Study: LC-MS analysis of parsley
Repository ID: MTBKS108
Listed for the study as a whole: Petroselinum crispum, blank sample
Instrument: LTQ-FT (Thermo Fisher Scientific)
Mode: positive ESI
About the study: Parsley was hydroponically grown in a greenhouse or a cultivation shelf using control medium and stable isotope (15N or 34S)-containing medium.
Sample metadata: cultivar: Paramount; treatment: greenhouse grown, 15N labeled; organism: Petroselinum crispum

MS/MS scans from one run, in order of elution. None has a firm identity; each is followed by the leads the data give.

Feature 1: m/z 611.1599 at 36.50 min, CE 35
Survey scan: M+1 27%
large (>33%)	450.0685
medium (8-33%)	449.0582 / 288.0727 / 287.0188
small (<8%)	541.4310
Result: The ion is C27H31O16+. This scan alone may not settle the call.

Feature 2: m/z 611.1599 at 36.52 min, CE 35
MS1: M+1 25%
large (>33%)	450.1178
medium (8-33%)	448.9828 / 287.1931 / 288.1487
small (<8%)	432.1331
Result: The ion is C27H31O16+. This scan alone may not settle the call.
Peak formulas, by exact mass: 450.1178 = C21H22O11+•

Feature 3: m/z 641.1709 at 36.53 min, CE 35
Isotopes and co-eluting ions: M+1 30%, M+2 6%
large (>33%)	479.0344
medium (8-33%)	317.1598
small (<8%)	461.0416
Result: Tentative composition C28H33O17+. This scan alone may not settle the call.

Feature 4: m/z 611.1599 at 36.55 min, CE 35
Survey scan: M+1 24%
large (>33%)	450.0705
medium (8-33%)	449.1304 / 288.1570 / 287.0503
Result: Tentative composition C27H31O16+. This scan alone may not settle the call. Some main peaks are unassigned, so the spectrum may be mixed.

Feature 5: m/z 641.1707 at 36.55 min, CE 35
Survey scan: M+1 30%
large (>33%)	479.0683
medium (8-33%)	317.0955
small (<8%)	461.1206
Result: Tentative composition C28H33O17+. This scan alone may not settle the call.
Peak formulas, by exact mass: 317.0955 = C24H13O+ | 479.0683 = C17H19O16+
Ranked candidates for C28H33O17 [M]+: Petunidin 3,5-O-diglucoside, COc1cc(-c2[o+]c3cc(O)cc(OC4OC(CO)C(O)C(O)C4O)c3cc2OC2OC(CO)C(O)C(O)C2O)cc(O)c1O (0.24) | COc1cc(-c2[o+]c3cc(OC4OC(CO)C(O)C(O)C4O)cc(O)c3cc2OC2OC(CO)C(O)C(O)C2O)cc(O)c1O (0.04) | other (0.72)

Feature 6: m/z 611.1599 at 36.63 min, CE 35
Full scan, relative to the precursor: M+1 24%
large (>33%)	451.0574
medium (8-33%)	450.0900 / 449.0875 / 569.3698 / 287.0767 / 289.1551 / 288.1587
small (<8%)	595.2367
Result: Tentative composition C27H31O16+. This scan alone may not settle the call. Some main peaks are unassigned, so the spectrum may be mixed.

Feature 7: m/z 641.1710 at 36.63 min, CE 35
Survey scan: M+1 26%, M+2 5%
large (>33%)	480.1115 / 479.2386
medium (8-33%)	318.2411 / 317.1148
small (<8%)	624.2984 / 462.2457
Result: Tentative composition C28H33O17+. This scan alone may not settle the call.
Peak formulas, by exact mass: 480.1115 = C18H24O15+•
Ranked candidates for C28H33O17 [M]+: Petunidin 3,5-O-diglucoside, COc1cc(-c2[o+]c3cc(O)cc(OC4OC(CO)C(O)C(O)C4O)c3cc2OC2OC(CO)C(O)C(O)C2O)cc(O)c1O (0.10) | other (0.90)

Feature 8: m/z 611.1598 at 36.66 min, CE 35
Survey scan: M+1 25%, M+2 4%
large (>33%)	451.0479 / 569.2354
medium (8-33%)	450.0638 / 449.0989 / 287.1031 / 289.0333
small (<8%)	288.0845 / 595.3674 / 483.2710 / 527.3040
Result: Tentative composition C27H31O16+. This scan alone may not settle the call.

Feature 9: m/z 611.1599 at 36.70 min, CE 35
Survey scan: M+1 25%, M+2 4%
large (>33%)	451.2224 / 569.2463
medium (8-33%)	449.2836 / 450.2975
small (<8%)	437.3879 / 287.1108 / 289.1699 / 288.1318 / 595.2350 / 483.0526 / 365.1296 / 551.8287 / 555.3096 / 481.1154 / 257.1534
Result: Tentative composition C27H31O16+. This scan alone may not settle the call. Some main peaks are unassigned, so the spectrum may be mixed.

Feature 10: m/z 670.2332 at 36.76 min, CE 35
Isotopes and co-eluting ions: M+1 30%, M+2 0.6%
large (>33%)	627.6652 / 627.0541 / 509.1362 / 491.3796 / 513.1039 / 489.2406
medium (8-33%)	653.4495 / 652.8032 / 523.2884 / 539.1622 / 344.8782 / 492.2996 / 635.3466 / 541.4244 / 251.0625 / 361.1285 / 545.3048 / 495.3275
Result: Tentative composition C30H40NO16+. Some main peaks are unassigned, so the spectrum may be mixed.

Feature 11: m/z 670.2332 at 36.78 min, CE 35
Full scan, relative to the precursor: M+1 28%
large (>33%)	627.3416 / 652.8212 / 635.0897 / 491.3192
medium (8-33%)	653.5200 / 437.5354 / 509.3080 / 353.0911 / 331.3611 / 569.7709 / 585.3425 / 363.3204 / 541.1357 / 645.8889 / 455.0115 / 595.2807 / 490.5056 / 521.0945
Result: Tentative composition C30H40NO16+. Some main peaks are unassigned, so the spectrum may be mixed.

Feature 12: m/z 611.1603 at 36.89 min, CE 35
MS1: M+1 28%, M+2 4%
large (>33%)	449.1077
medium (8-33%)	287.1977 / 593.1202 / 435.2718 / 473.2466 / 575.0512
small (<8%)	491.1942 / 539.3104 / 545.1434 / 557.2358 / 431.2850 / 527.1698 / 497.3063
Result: Tentative composition C27H31O16+.
Peak formulas, by exact mass: 449.1077 = C21H21O11+

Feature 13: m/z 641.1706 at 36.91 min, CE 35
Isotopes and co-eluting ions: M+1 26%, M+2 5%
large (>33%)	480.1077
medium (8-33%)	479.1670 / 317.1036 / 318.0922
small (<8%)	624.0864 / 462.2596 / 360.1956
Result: Tentative composition C28H33O17+. This scan alone may not settle the call.

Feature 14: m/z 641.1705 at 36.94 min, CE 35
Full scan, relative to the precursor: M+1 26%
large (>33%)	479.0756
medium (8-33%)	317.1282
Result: Tentative composition C28H33O17+. This scan alone may not settle the call. Some main peaks are unassigned, so the spectrum may be mixed.

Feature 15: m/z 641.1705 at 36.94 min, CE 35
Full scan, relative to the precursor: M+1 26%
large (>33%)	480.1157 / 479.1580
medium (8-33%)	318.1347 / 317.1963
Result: Tentative composition C28H33O17+. This scan alone may not settle the call.

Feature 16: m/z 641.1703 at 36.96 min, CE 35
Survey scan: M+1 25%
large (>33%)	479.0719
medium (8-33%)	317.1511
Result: Tentative composition C28H33O17+. This scan alone may not settle the call. Some main peaks are unassigned, so the spectrum may be mixed.

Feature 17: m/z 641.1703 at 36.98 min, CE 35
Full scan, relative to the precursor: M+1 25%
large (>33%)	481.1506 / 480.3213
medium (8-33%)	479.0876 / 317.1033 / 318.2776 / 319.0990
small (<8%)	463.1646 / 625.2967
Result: Tentative composition C28H33O17+. This scan alone may not settle the call.
Peak formulas, by exact mass: 317.1033 = C17H17O6+ | 481.1506 = C26H25O9+
Ranked candidates: Petunidin 3,5-O-diglucoside, COc1cc(-c2[o+]c3cc(O)cc(OC4OC(CO)C(O)C(O)C4O)c3cc2OC2OC(CO)C(O)C(O)C2O)cc(O)c1O as [M]+ (0.07) | COc1cc(-c2oc3cc(O)cc(O)c3c(=O)c2OC2OC(CO)C(O)C(O)C2O)ccc1OC1OC(O)C(O)C(O)C1CO as [M+H]+ (0.04) | other (0.89)

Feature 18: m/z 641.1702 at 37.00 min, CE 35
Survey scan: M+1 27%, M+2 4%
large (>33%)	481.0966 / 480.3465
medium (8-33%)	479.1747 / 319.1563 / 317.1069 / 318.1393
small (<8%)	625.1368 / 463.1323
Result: Tentative composition C28H33O17+. This scan alone may not settle the call.
Peak formulas, by exact mass: 317.1069 = C10H21O11+ | 318.1393 = C25H18+• | 481.0966 = C21H21O13+
Ranked candidates: Petunidin 3,5-O-diglucoside, COc1cc(-c2[o+]c3cc(O)cc(OC4OC(CO)C(O)C(O)C4O)c3cc2OC2OC(CO)C(O)C(O)C2O)cc(O)c1O as [M]+ (0.07) | COc1cc(-c2oc3cc(O)cc(O)c3c(=O)c2OC2OC(CO)C(O)C(O)C2O)ccc1OC1OC(O)C(O)C(O)C1CO as [M+H]+ (0.04) | other (0.89)

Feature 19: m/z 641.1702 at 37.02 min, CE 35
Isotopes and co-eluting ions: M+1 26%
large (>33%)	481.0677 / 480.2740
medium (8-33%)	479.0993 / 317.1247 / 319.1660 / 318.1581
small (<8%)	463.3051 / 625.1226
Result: Tentative composition C28H33O17+. This scan alone may not settle the call. Some main peaks are unassigned, so the spectrum may be mixed.

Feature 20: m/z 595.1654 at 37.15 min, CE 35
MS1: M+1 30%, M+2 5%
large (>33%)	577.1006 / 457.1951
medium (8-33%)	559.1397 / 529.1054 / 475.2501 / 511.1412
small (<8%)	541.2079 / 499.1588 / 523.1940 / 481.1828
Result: Tentative composition C27H31O15+. This scan alone may not settle the call. Some main peaks are unassigned, so the spectrum may be mixed.

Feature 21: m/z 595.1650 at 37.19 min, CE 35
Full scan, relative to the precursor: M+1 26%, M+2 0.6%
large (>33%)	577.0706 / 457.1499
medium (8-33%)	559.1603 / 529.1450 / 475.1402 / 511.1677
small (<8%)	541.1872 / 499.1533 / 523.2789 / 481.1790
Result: Tentative composition C27H31O15+. This scan alone may not settle the call. Some main peaks are unassigned, so the spectrum may be mixed.

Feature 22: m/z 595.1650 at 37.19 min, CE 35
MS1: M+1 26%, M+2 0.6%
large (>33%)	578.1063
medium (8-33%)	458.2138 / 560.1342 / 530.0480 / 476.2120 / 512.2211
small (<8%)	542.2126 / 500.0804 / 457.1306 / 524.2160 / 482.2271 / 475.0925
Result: Tentative composition C27H31O15+. This scan alone may not settle the call. Some main peaks are unassigned, so the spectrum may be mixed.

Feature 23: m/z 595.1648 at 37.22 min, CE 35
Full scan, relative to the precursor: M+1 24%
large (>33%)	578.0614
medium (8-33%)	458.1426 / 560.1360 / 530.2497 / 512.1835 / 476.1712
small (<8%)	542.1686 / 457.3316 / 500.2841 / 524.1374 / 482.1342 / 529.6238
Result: Tentative composition C27H31O15+. This scan alone may not settle the call. Some main peaks are unassigned, so the spectrum may be mixed.

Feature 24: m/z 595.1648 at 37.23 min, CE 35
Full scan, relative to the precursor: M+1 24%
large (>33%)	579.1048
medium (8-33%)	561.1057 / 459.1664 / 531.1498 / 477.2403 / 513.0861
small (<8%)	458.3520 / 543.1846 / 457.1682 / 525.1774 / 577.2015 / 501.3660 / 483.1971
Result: Tentative composition C27H31O15+. This scan alone may not settle the call. Some main peaks are unassigned, so the spectrum may be mixed.

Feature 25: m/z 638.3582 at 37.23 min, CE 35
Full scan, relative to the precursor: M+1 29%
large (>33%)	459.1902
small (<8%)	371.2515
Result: Tentative formulas, best first: C39H48N3O5+ (score 0.14, explains 75%).
